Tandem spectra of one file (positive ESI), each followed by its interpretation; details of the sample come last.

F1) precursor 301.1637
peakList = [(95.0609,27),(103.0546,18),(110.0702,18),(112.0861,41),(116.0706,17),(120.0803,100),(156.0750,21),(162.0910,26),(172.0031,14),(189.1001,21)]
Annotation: Small ions: 120.0803 C8H10N+, 116.0706 C5H10NO2+, 112.0861 C5H10N3+, 103.0546 C8H7+, 95.0609 C5H7N2+. Commonly read as 120.0803 (phenylalanine immonium), though other structures fit. Retention time: 121 s.

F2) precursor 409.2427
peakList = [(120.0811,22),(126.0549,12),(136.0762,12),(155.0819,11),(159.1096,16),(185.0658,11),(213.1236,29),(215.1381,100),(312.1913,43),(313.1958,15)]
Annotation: Small ions: 136.0762 C8H10NO+, 120.0811 C8H10N+. Commonly read as 120.0811 (phenylalanine immonium), though other structures fit. Retention time: 95 s.

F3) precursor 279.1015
peakList = [(104.0527,46,"C4H10NS+"),(116.0711,20,"C5H10NO2+"),(119.0501,18,"C8H7O+"),(120.0808,33,"C8H10N+"),(130.0506,17,"C5H8NO3+"),(132.0657,18,"C5H10NO3+"),(133.0322,100,"C5H9O2S+"),(136.0755,77,"C8H10NO+"),(150.0592,45,"C5H12NO2S+"),(168.0651,61,"C8H10NO3+")]
Annotation: Tentatively gamma-Glutamylmethionine, CSCCC(NC(=O)CCC(N)C(=O)O)C(=O)O (C10H18N2O5S, [M+H]+). Class: Carboxylic acids and derivatives. (p = 0.55). Retention time: 35 s.
Candidates for C10H18N2O5S [M+H]+, with the chance of each: gamma-Glutamylmethionine, CSCCC(NC(=O)CCC(N)C(=O)O)C(=O)O (0.55); other (0.45)

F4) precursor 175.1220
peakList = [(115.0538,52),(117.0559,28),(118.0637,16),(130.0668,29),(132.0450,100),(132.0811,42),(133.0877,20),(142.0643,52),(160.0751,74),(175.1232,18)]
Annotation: Small ions: 132.0811 C9H10N+, 115.0538 C9H7+. Retention time: 42 s.

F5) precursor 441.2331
peakList = [(110.0708,14,"C5H8N3+"),(116.0714,30,"C5H10NO2+"),(120.0812,17,"C8H10N+"),(169.1330,100,"C9H17N2O+"),(181.0966,12,"C9H13N2O2+"),(188.0673,32),(197.1274,50,"C10H17N2O2+"),(227.1032,58,"C10H15N2O4+"),(230.1140,16,"C9H16N3O4+"),(326.1700,18,"C15H24N3O5+")]
Annotation: Ion formula probably C20H33N4O7+. The call may need more than this one scan. (p = 0.53). Retention time: 70 s.

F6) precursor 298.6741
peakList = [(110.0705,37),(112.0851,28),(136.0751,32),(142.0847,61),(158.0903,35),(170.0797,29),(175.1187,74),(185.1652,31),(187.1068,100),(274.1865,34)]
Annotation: Unknown. Retention time: 149 s.

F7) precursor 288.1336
peakList = [(95.0598,13,"C5H7N2+"),(105.0697,22,"C8H9+"),(107.0500,20,"C7H7O+"),(110.0712,100,"C5H8N3+"),(143.1166,26),(156.0770,36,"C6H10N3O2+"),(159.0887,10),(187.1060,13),(192.0784,13,"C11H12O3+•"),(209.0984,20)]
Annotation: Ion formula probably C15H18N3O3+. (p = 0.73). Retention time: 119 s.

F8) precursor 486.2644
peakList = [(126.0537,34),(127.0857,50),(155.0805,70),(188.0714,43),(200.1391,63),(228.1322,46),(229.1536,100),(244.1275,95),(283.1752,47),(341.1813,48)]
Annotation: Not annotated. Retention time: 72 s.

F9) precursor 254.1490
peakList = [(110.0706,100,"C5H8N3+"),(120.0794,8,"C8H10N+"),(134.0945,14),(136.0863,19,"C7H10N3+"),(156.0754,32,"C6H10N3O2+"),(157.0788,8),(166.0621,17,"C9H10O3+•"),(181.1103,9),(192.0747,24),(209.1042,19,"C11H15NO3+•")]
Annotation: [M+H]+ of C12H19N3O3; probably 2-(hexanoylamino)-3-(1H-imidazol-5-yl)propanoic acid, CCCCCC(=O)NC(Cc1cnc[nH]1)C(=O)O or a near isomer. Class: Carboxylic acids and derivatives. (p = 0.76). Retention time: 71 s.
Candidates for C12H19N3O3 [M+H]+, with the chance of each: His-C6:0, CCCCCC(=O)NC(Cc1ncc[nH]1)C(=O)O (0.30); 2-(hexanoylamino)-3-(1H-imidazol-5-yl)propanoic acid, CCCCCC(=O)NC(Cc1cnc[nH]1)C(=O)O (0.04); other (0.66)

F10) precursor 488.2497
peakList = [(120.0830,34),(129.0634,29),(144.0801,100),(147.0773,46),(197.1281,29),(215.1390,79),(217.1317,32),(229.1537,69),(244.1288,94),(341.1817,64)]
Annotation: Small ions: 144.0801 C10H10N+. Retention time: 88 s.

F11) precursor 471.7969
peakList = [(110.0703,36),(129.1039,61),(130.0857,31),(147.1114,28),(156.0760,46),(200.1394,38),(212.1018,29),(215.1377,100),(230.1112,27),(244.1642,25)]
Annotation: Small ions: 156.0760 C6H10N3O2+, 147.1114 C6H15N2O2+. Retention time: 31 s.

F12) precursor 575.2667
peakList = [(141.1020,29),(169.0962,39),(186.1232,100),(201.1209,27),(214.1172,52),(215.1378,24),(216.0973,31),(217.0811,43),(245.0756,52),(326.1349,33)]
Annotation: Unknown. Retention time: 79 s.

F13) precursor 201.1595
peakList = [(79.0529,11,"C6H7+"),(95.0580,15),(98.0954,10,"C6H12N+"),(100.0756,100,"C5H10NO+"),(128.1054,13),(130.0713,10),(136.0893,11),(144.0772,11),(145.1326,18,"C7H17N2O+"),(159.1474,12)]
Annotation: Ion formula probably C10H21N2O2+. (p = 0.54). Retention time: 85 s.

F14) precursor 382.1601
peakList = [(106.0492,11,"C3H8NO3+"),(120.0807,100,"C8H10N+"),(121.0842,13),(136.0744,26,"C8H10NO+"),(171.0752,11,"C7H11N2O3+"),(186.0938,11),(215.1407,11,"C13H17N3+•"),(217.0821,26,"C8H13N2O5+"),(249.1218,32,"C13H17N2O3+"),(281.1526,12)]
Annotation: [M+H]+ of C17H23N3O7; probably Phe-Glu-Ser, NC(Cc1ccccc1)C(=O)NC(CCC(=O)O)C(=O)NC(CO)C(=O)O or a near isomer. (p = 0.70). Retention time: 41 s.
Candidates for C17H23N3O7 [M+H]+, with the chance of each: Phe-Glu-Ser, NC(Cc1ccccc1)C(=O)NC(CCC(=O)O)C(=O)NC(CO)C(=O)O (0.70); other (0.30)

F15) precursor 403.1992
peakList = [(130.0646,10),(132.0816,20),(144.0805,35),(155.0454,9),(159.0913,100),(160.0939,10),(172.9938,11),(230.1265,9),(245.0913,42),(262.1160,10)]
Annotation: Small ions: 159.0913 C10H11N2+, 144.0805 C10H10N+, 132.0816 C9H10N+, 130.0646 C9H8N+. Commonly read as 159.0913 (tryptophan immonium), though other structures fit. Retention time: 148 s.

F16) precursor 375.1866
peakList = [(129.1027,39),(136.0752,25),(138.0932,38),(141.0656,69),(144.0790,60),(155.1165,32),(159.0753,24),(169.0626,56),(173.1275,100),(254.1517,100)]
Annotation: Small ions: 129.1027 C6H13N2O+. Retention time: 93 s.

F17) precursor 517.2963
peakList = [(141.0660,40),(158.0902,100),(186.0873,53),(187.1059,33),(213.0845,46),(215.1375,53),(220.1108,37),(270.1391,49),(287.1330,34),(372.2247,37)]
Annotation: Unassigned. Retention time: 116 s.

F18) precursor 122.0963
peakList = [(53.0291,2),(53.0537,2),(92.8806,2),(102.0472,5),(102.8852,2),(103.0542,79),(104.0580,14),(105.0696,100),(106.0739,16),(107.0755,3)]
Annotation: Composition C8H12N+; not identified further. May be an in-source fragment. Much of the strong signal is not assigned to this ion. Retention time: 43 s.

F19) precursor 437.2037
peakList = [(102.0552,28,"C4H8NO2+"),(120.0805,100,"C8H10N+"),(121.0885,17,"C8H11N+•"),(136.0753,19,"C8H10NO+"),(155.0804,30,"C7H11N2O2+"),(159.0896,24),(173.0907,62,"C7H13N2O3+"),(201.0862,32,"C8H13N2O4+"),(229.1128,16,"C5H17N4O6+"),(237.1229,44,"C12H17N2O3+")]
Annotation: Ion formula probably C20H29N4O7+. (p = 0.56). Retention time: 123 s.

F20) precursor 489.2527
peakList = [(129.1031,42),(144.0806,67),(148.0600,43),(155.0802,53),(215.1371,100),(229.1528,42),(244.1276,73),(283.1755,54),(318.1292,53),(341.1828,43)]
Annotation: Small ions: 144.0806 C10H10N+, 129.1031 C6H13N2O+. Retention time: 78 s.

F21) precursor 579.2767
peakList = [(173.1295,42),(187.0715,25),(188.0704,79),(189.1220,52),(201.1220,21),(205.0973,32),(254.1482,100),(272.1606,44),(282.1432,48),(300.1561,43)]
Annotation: No confident match or formula. Retention time: 67 s.

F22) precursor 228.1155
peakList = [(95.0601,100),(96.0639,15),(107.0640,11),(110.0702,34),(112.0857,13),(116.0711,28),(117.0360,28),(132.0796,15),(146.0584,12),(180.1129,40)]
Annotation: Precursor loses CH4S to 180.1129. Small ions: 95.0601 C5H7N2+. Ranked ion formulas (unconfirmed): C10H18N3OS+ (65% of fragment height). Retention time: 41 s.

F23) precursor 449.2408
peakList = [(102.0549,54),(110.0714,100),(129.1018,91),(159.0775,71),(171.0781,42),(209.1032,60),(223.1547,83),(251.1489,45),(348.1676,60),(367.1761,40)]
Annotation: Small ions: 102.0549 C4H8NO2+. Retention time: 76 s.

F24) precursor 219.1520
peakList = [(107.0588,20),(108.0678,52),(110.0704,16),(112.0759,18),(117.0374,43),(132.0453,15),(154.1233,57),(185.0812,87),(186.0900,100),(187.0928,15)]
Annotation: Unassigned. Retention time: 52 s.

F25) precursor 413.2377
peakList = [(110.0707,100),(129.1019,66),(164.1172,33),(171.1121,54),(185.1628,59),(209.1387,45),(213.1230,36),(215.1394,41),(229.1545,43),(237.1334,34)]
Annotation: No annotation. Retention time: 91 s.

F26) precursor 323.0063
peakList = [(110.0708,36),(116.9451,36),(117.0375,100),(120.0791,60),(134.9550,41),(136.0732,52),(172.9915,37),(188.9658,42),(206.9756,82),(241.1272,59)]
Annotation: Ranked ion formulas (unconfirmed): C7H13N2NaO7PS+ (63% of fragment height). Retention time: 153 s.

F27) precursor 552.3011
peakList = [(129.1028,100,"C6H13N2O+"),(136.0754,38,"C8H10NO+"),(147.0747,18),(240.1346,63,"C11H18N3O3+"),(244.1284,56,"C10H18N3O4+"),(258.1435,17,"C11H20N3O4+"),(295.1630,34),(341.1820,18,"C15H25N4O5+"),(421.2068,30,"C20H29N4O6+"),(552.3021,22,"precursor")]
Annotation: Ion formula probably C26H42N5O8+. (p = 0.54). Retention time: 148 s.

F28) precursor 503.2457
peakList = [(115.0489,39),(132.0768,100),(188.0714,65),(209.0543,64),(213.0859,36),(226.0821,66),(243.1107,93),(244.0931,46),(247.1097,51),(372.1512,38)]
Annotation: Small ions: 115.0489 C4H7N2O2+. Retention time: 73 s.

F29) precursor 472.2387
peakList = [(167.0809,26,"C8H11N2O2+"),(169.1329,10,"C9H17N2O+"),(195.0764,18,"C9H11N2O3+"),(212.1029,35,"C9H14N3O3+"),(213.0866,12,"C9H13N2O4+"),(215.1389,100,"C10H19N2O3+"),(216.1396,20),(230.1143,15),(240.0974,21,"C10H14N3O4+"),(241.0804,10)]
Annotation: Ion formula probably C20H34N5O8+. The call may need more than this one scan. (p = 0.63). Retention time: 47 s.

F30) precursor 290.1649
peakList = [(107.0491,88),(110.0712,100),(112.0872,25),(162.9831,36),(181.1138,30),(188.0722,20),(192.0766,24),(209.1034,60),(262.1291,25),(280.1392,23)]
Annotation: No annotation. Retention time: 103 s.

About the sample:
Organisms in the study include: Homo sapiens, Rattus norvegicus
Mass spectrometer: maXis
Preparation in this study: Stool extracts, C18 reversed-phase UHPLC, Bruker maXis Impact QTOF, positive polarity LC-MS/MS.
Material: stool
Method: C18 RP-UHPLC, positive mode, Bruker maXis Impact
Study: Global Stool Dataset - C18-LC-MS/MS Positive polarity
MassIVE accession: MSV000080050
